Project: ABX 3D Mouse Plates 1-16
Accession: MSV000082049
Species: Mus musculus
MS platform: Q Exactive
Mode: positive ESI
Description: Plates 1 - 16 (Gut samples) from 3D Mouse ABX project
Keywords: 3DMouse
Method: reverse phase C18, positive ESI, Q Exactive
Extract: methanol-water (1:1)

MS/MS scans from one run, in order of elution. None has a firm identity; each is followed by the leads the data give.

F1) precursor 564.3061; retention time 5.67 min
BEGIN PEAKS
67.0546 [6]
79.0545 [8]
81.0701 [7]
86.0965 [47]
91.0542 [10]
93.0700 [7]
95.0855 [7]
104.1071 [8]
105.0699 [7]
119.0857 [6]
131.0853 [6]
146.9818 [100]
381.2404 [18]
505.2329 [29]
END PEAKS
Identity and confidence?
Likely the lipid LPC 20:5 (C28H48NO7P, [M+Na]+). (p = 0.81).
Annotated peaks: m/z 505.2329 C25H39NaO7P+ (C3H9N lost) | m/z 146.9818 C2H5NaO4P+ | m/z 131.0853 C10H11+ | m/z 119.0857 C9H11+ | m/z 105.0699 C8H9+ | m/z 104.1071 C5H14NO+ | m/z 95.0855 C7H11+ | m/z 93.0700 C7H9+ | m/z 91.0542 C7H7+ | m/z 86.0965 C5H12N+ | m/z 81.0701 C6H9+ | m/z 79.0545 C6H7+ | m/z 67.0546 C5H7+

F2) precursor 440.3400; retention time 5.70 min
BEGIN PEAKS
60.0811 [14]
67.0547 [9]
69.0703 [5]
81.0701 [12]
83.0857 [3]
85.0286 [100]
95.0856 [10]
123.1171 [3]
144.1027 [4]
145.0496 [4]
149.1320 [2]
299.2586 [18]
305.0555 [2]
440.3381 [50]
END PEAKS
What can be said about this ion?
Formula candidates: C24H47N3O2P+ (73% of fragment height). Low-mass fragments fit 95.0856 C7H11+, 85.0286 C4H5O2+, 81.0701 C6H9+, 67.0547 C5H7+, 60.0811 C3H10N+. Often a marker: 85.0286 (the acylcarnitine marker); isomers are possible.

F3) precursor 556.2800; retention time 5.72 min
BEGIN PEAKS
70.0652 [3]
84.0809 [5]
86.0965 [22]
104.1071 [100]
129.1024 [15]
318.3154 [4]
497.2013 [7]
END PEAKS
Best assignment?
Best ion formula, uncertain: C26H48KNO7P+. This ion alone may not settle the call. (p = 0.51).
Annotated peaks: m/z 104.1071 C5H14NO+ | m/z 86.0965 C5H12N+ | m/z 84.0809 C5H10N+

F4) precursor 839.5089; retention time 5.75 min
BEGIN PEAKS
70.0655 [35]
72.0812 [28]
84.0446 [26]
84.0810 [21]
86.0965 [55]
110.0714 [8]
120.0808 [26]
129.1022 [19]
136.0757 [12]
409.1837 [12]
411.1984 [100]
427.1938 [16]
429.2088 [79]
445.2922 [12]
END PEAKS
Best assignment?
Low-mass fragments fit 136.0757 C8H10NO+, 120.0808 C8H10N+, 110.0714 C5H8N3+, 86.0965 C5H12N+, 84.0810 C5H10N+, 84.0446 C4H6NO+, 72.0812 C4H10N+, 70.0655 C4H8N+. Often a marker: 120.0808 (phenylalanine immonium), 86.0965 (leucine or isoleucine immonium), 84.0810 (lysine or pipecolate immonium); isomers are possible.

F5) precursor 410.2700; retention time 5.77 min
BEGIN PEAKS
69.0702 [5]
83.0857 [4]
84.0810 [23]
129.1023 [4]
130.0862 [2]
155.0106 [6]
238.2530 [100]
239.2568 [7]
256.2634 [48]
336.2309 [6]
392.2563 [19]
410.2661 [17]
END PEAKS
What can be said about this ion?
Formula candidates: C26H36NO3+ (66% of fragment height). Under C26H36NO3+: fragment formulas: 336.2309 C23H30NO+, 84.0810 C5H10N+, 83.0857 C6H11+, 69.0702 C5H9+.

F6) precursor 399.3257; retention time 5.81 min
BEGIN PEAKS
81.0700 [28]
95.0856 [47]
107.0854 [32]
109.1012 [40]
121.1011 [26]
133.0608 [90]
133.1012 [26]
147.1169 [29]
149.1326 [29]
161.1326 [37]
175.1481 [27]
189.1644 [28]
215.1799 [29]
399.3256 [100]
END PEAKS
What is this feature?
Composition C27H43O2+; not identified further. Class: Steroids and steroid derivatives. (p = 0.98).
Annotated peaks: m/z 399.3256 C27H43O2+ precursor | m/z 215.1799 C16H23+ | m/z 189.1644 C14H21+ | m/z 175.1481 C13H19+ | m/z 161.1326 C12H17+ | m/z 149.1326 C11H17+ | m/z 147.1169 C11H15+ | m/z 133.1012 C10H13+ | m/z 121.1011 C9H13+ | m/z 109.1012 C8H13+ | m/z 107.0854 C8H11+ | m/z 95.0856 C7H11+ | m/z 81.0700 C6H9+

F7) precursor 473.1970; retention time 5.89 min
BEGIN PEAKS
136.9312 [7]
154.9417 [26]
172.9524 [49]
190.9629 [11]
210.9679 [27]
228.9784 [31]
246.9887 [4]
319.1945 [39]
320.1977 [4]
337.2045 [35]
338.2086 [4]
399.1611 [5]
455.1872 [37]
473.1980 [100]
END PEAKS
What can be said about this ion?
Formula candidates: C23H35Cl2N2O4+ (91% of fragment height). Losses from the precursor: H2O to 455.1872.

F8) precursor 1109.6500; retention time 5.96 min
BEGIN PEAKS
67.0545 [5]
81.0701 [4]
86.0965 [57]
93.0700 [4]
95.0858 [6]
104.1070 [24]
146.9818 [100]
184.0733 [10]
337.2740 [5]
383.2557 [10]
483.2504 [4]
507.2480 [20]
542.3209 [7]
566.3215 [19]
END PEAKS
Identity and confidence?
Best ion formula, uncertain: C56H100N2NaO14P2+. Class: Glycerophospholipids. (p = 0.85).
Annotated peaks: m/z 146.9818 C2H5NaO4P+ | m/z 104.1070 C5H14NO+ | m/z 95.0858 C7H11+ | m/z 93.0700 C7H9+ | m/z 86.0965 C5H12N+ | m/z 81.0701 C6H9+ | m/z 67.0545 C5H7+
